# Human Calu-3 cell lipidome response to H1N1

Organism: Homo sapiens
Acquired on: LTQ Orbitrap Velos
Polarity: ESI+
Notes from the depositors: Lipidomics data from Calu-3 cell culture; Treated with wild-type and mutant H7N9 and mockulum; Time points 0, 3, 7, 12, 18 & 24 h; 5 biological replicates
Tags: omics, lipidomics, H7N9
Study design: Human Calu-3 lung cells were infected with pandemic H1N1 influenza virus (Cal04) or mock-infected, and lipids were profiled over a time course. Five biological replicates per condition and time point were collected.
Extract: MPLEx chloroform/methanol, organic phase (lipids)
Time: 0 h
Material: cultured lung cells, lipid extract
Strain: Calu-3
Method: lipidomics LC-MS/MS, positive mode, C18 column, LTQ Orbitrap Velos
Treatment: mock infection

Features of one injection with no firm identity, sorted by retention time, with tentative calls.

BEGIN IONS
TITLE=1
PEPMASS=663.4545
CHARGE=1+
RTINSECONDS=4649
439.2032 14 C26H32O4P+
495.2656 100 C30H40O4P+ (C12H24 lost)
551.3281 72 C34H48O4P+ (C8H16 lost)
607.3905 19 C38H56O4P+ (C4H8 lost)
END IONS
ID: [M+H]+ of C42H63O4P, probably Tris(2,4-di-tert-butylphenyl)phosphate, CC(C)(C)c1ccc(OP(=O)(Oc2ccc(C(C)(C)C)cc2C(C)(C)C)Oc2ccc(C(C)(C)C)cc2C(C)(C)C)c(C(C)(C)C)c1. Estimated probability 0.80.
Structure candidates for C42H63O4P [M+H]+, most likely first: Tris(2,4-di-tert-butylphenyl)phosphate, CC(C)(C)c1ccc(OP(=O)(Oc2ccc(C(C)(C)C)cc2C(C)(C)C)Oc2ccc(C(C)(C)C)cc2C(C)(C)C)c(C(C)(C)C)c1: 0.80; tris(3,5-ditert-butylphenyl) phosphate, CC(C)(C)c1cc(OP(=O)(Oc2cc(C(C)(C)C)cc(C(C)(C)C)c2)Oc2cc(C(C)(C)C)cc(C(C)(C)C)c2)cc(C(C)(C)C)c1: 0.04; other: 0.16

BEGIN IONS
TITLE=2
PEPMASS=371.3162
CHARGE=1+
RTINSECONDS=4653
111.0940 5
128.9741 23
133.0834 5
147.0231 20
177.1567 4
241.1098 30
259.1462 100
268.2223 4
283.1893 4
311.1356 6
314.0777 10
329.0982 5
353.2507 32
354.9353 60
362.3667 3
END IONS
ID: Composition C22H43O4+; not identified further. A better scan would help confirm this. Much of the strong signal is not assigned to this ion.

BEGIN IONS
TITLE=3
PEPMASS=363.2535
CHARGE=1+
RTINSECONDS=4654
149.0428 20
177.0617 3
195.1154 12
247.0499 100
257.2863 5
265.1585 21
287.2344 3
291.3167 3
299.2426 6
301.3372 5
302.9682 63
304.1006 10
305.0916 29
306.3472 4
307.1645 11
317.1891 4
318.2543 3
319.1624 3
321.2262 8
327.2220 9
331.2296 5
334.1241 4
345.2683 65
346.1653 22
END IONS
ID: Composition C22H35O4+; not identified further. A better scan would help confirm this. Much of the strong signal is not assigned to this ion.

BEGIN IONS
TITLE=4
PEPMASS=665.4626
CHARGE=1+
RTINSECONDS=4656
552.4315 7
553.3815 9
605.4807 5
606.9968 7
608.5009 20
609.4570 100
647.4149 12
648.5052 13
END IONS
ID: Tentative composition C42H64O4P+. The selected precursor is its M+2 isotope peak.

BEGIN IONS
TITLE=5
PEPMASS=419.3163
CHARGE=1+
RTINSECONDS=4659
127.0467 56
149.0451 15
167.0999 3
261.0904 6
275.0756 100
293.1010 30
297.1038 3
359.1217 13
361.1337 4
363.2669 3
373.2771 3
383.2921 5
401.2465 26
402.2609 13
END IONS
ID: Composition C26H43O4+; not identified further. A better scan would help confirm this. Much of the strong signal is not assigned to this ion.

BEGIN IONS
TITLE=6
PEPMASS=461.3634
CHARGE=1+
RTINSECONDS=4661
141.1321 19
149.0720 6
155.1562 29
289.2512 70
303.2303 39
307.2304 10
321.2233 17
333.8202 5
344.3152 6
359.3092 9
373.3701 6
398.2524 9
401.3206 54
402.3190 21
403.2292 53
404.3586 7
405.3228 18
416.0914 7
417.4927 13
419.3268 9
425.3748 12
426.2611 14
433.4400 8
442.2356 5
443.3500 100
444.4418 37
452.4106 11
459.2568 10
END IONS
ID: Tentative composition C29H49O4+.

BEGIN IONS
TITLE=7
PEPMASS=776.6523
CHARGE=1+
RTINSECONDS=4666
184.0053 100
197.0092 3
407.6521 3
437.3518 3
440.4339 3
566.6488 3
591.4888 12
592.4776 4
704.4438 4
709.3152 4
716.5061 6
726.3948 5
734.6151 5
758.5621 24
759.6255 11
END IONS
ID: Tentative composition C44H91NO7P+. A better scan would help confirm this.

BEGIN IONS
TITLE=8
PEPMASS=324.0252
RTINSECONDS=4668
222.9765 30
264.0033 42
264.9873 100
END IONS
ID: Reads as inorganic or metal-containing ion. A better scan would help confirm this. Estimated probability 0.78.

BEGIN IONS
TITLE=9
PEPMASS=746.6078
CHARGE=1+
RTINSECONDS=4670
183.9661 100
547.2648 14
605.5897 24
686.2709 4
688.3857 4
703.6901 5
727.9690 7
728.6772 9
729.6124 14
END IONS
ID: Tentative composition C42H85NO7P+. Much of the strong signal is not assigned to this ion.

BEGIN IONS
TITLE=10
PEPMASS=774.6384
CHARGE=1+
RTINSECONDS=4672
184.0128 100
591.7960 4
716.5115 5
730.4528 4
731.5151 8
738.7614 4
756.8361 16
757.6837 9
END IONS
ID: Tentative composition C44H89NO7P+. Estimated probability 0.63.

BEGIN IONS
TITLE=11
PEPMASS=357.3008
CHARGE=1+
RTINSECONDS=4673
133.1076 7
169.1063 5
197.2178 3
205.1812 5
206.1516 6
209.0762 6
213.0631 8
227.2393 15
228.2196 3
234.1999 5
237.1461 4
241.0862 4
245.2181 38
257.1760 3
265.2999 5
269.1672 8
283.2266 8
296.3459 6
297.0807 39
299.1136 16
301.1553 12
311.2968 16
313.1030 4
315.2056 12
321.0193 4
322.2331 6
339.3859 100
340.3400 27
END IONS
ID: Tentative composition C21H41O4+. A better scan would help confirm this. Much of the strong signal is not assigned to this ion.

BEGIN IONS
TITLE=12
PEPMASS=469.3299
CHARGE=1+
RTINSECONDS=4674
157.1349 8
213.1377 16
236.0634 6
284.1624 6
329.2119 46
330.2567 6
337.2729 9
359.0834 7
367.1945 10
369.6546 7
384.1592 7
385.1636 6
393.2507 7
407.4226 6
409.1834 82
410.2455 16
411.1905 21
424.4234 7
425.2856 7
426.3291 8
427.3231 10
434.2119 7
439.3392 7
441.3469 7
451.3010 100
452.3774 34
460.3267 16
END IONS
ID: Tentative composition C28H46NaO4+. A better scan would help confirm this.

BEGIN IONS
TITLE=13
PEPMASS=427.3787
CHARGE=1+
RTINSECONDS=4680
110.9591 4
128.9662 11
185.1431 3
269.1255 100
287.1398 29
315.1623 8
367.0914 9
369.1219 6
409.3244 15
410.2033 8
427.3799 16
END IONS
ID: Composition C26H51O4+; not identified further. A better scan would help confirm this. Much of the strong signal is not assigned to this ion.

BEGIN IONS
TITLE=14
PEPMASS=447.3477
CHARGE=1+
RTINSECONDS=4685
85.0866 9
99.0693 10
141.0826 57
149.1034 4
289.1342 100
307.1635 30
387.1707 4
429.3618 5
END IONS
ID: Tentative composition C28H47O4+. A better scan would help confirm this. Much of the strong signal is not assigned to this ion.

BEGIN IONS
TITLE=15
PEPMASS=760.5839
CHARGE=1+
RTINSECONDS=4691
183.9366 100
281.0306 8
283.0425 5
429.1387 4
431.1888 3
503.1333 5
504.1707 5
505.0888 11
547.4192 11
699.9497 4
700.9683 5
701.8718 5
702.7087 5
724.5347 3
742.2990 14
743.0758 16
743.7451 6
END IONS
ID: Tentative composition C42H83NO8P+. A better scan would help confirm this. Much of the strong signal is not assigned to this ion.

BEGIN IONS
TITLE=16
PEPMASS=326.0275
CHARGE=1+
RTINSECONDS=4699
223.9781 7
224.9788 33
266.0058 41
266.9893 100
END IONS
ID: Reads as inorganic or metal-containing ion. A better scan would help confirm this. Estimated probability 0.78.

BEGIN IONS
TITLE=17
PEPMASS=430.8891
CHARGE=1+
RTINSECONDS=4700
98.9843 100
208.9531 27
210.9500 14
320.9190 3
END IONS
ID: Reads as inorganic or metal-containing ion. Estimated probability 0.80.

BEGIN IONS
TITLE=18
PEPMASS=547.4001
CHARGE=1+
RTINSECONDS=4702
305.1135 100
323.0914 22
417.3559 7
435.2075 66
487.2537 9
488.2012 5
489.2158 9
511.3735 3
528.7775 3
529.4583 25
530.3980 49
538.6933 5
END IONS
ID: Tentative composition C33H55O6+. Much of the strong signal is not assigned to this ion.

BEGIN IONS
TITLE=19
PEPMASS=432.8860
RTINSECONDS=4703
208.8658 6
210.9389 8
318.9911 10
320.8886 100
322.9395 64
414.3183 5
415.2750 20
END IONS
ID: Reads as inorganic or metal-containing ion. A better scan would help confirm this. Estimated probability 0.77.
